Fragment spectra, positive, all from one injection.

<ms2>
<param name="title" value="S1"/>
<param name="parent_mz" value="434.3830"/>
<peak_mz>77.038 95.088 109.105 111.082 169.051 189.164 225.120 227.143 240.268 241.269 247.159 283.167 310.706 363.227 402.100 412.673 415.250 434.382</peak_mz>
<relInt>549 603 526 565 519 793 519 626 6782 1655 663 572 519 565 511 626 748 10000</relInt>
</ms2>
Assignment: Low-mass fragments fit 77.038 C6H5+. RT = 5.8 min

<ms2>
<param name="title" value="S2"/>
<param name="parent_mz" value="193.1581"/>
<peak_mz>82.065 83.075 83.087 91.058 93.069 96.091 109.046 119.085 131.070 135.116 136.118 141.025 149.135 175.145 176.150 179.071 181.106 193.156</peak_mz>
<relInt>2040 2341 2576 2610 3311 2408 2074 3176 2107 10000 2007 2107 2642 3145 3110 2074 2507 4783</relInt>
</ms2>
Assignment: The ion is C13H21O+. Much of the strong signal is not assigned to this ion. RT = 5.1 min

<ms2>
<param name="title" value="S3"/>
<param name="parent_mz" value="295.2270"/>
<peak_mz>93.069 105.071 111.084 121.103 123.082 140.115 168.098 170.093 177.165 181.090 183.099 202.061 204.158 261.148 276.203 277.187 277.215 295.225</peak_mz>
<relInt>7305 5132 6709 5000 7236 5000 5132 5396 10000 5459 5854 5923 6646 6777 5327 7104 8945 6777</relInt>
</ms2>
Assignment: Tentative composition C18H31O3+. A better scan would help confirm this. Much of the strong signal is not assigned to this ion. RT = 5.3 min

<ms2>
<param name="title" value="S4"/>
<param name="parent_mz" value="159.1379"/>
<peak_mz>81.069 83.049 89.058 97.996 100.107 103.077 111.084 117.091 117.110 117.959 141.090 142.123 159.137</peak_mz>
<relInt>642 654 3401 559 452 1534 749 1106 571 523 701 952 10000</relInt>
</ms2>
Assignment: The ion is C9H19O2+. A better scan would help confirm this. RT = 5.4 min

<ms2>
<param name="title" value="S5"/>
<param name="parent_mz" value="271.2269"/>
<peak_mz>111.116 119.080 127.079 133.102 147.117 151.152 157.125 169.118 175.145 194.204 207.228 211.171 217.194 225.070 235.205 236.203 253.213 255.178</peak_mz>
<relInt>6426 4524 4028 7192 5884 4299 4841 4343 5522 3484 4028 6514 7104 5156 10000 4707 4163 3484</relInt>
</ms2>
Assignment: The ion is C16H31O3+. RT = 5.8 min

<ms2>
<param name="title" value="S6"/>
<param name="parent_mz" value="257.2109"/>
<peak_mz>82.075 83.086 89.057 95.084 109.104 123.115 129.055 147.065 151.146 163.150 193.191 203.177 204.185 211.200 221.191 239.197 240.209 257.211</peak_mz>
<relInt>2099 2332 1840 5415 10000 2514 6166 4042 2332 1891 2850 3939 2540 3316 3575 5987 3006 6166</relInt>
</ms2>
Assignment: Tentative composition C15H29O3+. RT = 5.9 min

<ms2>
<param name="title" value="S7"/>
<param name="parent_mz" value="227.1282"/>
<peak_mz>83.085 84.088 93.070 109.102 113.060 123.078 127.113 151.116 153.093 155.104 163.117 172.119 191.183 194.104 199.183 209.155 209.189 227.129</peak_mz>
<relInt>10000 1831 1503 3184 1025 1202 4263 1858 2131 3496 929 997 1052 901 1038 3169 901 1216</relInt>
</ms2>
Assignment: Ion C12H19O4+, likely [M+H]+ of C12H18O4; structure open. RT = 5.5 min

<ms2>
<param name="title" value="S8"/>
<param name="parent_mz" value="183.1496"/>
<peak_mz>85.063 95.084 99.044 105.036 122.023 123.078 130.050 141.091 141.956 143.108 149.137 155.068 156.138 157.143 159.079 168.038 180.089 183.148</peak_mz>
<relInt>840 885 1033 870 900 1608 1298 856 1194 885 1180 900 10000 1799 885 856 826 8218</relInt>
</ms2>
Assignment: Ion C10H19N2O+, likely [M+H]+ of C10H18N2O; structure open. Estimated probability 0.76. RT = 5.1 min.
Annotated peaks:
m/z 156.138 C9H18NO+ (HCN lost)
m/z 183.148 precursor

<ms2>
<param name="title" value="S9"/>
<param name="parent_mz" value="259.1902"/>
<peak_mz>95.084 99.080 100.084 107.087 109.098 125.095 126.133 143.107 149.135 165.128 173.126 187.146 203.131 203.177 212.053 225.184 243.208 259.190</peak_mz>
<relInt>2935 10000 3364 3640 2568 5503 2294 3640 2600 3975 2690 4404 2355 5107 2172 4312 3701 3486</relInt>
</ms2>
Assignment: Ion C14H27O4+, likely [M+H]+ of C14H26O4; structure open. Much of the strong signal is not assigned to this ion. RT = 5.8 min

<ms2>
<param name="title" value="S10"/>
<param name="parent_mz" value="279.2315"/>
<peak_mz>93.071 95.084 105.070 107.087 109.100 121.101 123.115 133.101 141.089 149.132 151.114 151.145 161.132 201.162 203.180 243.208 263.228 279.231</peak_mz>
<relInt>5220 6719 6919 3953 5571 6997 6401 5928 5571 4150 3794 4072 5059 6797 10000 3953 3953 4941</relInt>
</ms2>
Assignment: Formula candidates: C18H31O2+ (33% of fragment height). Low-mass fragments fit 161.132 C12H17+, 149.132 C11H17+, 133.101 C10H13+, 121.101 C9H13+, 105.070 C8H9+. RT = 5.8 min

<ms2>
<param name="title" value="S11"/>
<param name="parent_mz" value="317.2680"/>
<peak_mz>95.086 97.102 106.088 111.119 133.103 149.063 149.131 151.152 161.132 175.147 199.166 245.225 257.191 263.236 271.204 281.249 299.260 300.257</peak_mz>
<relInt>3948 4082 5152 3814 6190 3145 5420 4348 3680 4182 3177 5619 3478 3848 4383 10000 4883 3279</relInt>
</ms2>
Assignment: Ion C18H37O4+, likely [M+H]+ of C18H36O4; structure open. RT = 5.8 min

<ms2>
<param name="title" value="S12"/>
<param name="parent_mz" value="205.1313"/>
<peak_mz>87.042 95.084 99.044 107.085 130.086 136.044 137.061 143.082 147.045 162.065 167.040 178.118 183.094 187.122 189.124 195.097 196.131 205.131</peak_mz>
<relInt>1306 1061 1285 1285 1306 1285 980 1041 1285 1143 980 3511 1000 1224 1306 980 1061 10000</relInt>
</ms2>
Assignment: Mass differences fit H2O to 187.122. RT = 5.4 min

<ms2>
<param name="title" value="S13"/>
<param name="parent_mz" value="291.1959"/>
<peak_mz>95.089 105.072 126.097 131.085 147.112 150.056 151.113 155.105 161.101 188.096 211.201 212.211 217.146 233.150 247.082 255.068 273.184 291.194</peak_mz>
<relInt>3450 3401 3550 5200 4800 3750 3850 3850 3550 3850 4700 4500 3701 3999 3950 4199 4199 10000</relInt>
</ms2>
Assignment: Tentative composition C18H27O3+. Much of the strong signal is not assigned to this ion. RT = 5.7 min

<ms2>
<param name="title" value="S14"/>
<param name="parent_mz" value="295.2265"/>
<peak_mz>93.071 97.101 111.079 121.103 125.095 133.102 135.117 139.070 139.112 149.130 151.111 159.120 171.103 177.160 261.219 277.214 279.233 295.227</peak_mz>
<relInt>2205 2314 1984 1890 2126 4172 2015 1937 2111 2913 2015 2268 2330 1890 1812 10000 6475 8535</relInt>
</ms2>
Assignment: Tentative composition C18H31O3+. A better scan would help confirm this. RT = 5.6 min

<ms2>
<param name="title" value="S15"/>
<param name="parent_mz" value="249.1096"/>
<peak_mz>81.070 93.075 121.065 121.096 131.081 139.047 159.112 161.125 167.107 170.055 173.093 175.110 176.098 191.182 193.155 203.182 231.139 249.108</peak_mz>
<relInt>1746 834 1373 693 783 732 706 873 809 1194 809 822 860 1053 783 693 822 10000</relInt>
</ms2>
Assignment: Tentative composition C12H18NaO4+. RT = 5.5 min

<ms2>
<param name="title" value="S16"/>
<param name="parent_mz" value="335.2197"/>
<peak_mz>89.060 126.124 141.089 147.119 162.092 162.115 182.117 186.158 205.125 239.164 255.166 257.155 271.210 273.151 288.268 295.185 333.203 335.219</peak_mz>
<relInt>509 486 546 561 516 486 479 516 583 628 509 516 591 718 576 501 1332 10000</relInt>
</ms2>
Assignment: Tentative composition C18H32NaO4+. Another ion of the same compound would help confirm this. RT = 5.6 min

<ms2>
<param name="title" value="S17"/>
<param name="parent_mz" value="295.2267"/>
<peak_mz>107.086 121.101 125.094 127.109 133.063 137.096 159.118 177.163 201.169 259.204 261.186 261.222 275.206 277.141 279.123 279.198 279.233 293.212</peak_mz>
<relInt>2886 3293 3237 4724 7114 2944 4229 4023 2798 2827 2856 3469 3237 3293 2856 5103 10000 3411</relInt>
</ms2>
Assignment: Ion C18H31O3+, likely [M+H]+ of C18H30O3; structure open. RT = 5.3 min

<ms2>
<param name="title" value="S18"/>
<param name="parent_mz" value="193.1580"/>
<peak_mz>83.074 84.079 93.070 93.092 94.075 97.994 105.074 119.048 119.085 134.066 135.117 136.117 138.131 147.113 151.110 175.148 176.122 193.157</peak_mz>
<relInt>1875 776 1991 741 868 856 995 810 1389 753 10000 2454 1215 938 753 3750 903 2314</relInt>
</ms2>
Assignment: Ion C13H21O+, likely [M+H]+ of C13H20O; structure open. Estimated probability 0.73. RT = 5.1 min.
Annotated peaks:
m/z 93.070 C7H9+
m/z 119.085 C9H11+ (C4H10O lost)
m/z 135.117 C10H15+ (C3H6O lost)
m/z 175.148 C13H19+ (H2O lost)
m/z 193.157 precursor
Possible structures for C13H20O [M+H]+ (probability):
Ionone, CC(=O)C=CC1C(C)=CCCC1(C)C 22%
beta-ionone, CC(=O)C=CC1=C(C)CCCC1(C)C 18%
pseudoionone, CC(=O)C=CC=C(C)CCC=C(C)C 8%
CC(=O)CCC1=C(C)C=CCC1(C)C 7%
6,8-Nonadien-2-one, 6-methyl-5-(1-methylethylidene)-, C=CC=C(C)C(CCC(C)=O)=C(C)C 7%
something else 38%

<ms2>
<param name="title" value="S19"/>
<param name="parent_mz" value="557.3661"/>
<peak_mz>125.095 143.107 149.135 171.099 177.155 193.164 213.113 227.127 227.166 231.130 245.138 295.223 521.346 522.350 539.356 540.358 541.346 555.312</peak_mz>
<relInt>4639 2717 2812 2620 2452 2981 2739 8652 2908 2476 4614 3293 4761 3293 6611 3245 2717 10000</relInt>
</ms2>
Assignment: Mass differences fit H2O to 539.356, 2 H2O to 521.346. RT = 5.2 min

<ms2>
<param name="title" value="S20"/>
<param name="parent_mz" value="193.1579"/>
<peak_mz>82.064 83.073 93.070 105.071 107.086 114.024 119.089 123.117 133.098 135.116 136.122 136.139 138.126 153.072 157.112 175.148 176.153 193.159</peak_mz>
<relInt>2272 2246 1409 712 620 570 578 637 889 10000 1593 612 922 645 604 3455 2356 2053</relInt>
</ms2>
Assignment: Ion C13H21O+, likely [M+H]+ of C13H20O; structure open. Estimated probability 0.73. RT = 5.0 min.
Annotated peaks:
m/z 93.070 C7H9+
m/z 107.086 C8H11+ (C5H10O lost)
m/z 123.117 C9H15+ (C4H6O lost)
m/z 135.116 C10H15+ (C3H6O lost)
m/z 175.148 C13H19+ (H2O lost)
m/z 193.159 precursor
Possible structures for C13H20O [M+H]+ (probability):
Ionone, CC(=O)C=CC1C(C)=CCCC1(C)C 22%
beta-ionone, CC(=O)C=CC1=C(C)CCCC1(C)C 18%
pseudoionone, CC(=O)C=CC=C(C)CCC=C(C)C 8%
CC(=O)CCC1=C(C)C=CCC1(C)C 7%
6,8-Nonadien-2-one, 6-methyl-5-(1-methylethylidene)-, C=CC=C(C)C(CCC(C)=O)=C(C)C 7%
something else 38%

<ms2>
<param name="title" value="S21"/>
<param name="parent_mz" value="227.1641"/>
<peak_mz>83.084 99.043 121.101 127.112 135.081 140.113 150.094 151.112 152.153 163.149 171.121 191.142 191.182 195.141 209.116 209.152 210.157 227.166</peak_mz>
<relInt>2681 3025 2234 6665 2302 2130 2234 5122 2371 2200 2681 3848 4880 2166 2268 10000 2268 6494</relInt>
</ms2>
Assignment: The ion is C13H23O3+. RT = 5.7 min

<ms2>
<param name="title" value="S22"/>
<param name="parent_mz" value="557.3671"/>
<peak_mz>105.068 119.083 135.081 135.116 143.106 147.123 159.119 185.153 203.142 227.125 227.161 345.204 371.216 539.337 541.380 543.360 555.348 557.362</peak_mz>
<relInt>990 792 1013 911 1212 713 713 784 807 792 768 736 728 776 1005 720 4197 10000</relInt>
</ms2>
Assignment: Low-mass fragments fit 147.123 C5H15N4O+, 135.081 C9H11O+. RT = 5.7 min

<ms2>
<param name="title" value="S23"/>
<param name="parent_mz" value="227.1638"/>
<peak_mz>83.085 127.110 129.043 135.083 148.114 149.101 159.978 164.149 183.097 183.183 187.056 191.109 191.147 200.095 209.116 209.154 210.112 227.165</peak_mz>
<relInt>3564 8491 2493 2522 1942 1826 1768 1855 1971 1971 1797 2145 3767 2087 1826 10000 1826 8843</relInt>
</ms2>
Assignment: The ion is C13H23O3+. Much of the strong signal is not assigned to this ion. RT = 5.7 min

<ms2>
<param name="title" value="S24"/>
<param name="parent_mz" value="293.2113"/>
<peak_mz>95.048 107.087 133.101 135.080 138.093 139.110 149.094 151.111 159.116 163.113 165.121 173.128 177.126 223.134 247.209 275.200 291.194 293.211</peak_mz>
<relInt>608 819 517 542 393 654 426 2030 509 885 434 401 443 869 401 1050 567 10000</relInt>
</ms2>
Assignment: The ion is C18H29O3+. A better scan would help confirm this. RT = 5.9 min

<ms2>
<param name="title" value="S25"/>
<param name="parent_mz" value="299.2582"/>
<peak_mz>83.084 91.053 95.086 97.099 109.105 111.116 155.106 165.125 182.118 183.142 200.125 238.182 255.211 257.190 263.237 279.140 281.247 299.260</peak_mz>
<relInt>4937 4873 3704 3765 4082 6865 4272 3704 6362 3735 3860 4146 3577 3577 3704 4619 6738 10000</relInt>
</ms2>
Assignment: The ion is C18H35O3+. Much of the strong signal is not assigned to this ion. RT = 5.8 min

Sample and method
Organism: Homo sapiens
Mass spectrometer: maXis
Run details: material: house floor surface swab
Dataset: Amazon urbanization skin and environmental samples
